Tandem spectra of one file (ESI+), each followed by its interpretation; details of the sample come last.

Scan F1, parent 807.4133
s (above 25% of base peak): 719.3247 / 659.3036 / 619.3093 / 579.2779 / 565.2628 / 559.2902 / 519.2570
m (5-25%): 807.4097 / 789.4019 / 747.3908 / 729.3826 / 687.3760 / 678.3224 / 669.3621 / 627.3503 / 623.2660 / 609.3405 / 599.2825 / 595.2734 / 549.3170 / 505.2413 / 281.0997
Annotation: Neutral losses: H2O to 789.4019, C2H4O2 to 747.3908, C6H12O6 to 627.3503. Observed at 8.2 min.

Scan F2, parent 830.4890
s (above 25% of base peak): 511.3422 / 467.3160 / 451.3205 [C30H43O3+] / 183.0652 [C9H11O4+] / 165.0548 [C9H9O3+]
m (5-25%): 602.3538 [C30H52NO11+] / 527.3387 / 457.2599 / 397.2370 [C25H33O4+] / 243.0863 [C11H15O6+] / 184.0731 [C9H12O4+•] / 147.0441 [C9H7O2+] / 137.0600 [C8H9O2+] / 121.1016 [C9H13+] / 97.0289 [C5H5O2+] / 95.0862 [C7H11+] / 95.0496 [C6H7O+] / 93.0702 [C7H9+] / 91.0547 [C7H7+] / 81.0705 [C6H9+] / 79.0549 [C6H7+] / 67.0550 [C5H7+]
Annotation: Likely formula C42H68O15 ([M+NH4]+, ion C42H72NO15+). Another ion of the same compound would help confirm this. Confidence 0.71. Observed at 8.2 min.

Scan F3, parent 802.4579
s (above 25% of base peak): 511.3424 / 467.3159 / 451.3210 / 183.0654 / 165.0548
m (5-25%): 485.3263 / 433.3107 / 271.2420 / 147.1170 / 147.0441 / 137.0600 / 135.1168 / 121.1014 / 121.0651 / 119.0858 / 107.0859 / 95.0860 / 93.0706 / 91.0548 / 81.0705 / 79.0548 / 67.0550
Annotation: Fragments with one fitting formula: 147.1170 C11H15+, 135.1168 C10H15+, 121.1014 C9H13+, 121.0651 C8H9O+, 119.0858 C9H11+, 107.0859 C8H11+, 95.0860 C7H11+, 93.0706 C7H9+, 91.0548 C7H7+, 81.0705 C6H9+, 79.0548 C6H7+, 67.0550 C5H7+. Observed at 8.2 min.

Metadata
Source: Betula papyrifera
MS platform: Orbitrap Fusion
Study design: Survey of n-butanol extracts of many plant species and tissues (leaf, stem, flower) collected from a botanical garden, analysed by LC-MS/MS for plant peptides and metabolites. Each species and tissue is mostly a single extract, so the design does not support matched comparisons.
Setting: botanical garden, adult live plants
Material: stem
Dataset: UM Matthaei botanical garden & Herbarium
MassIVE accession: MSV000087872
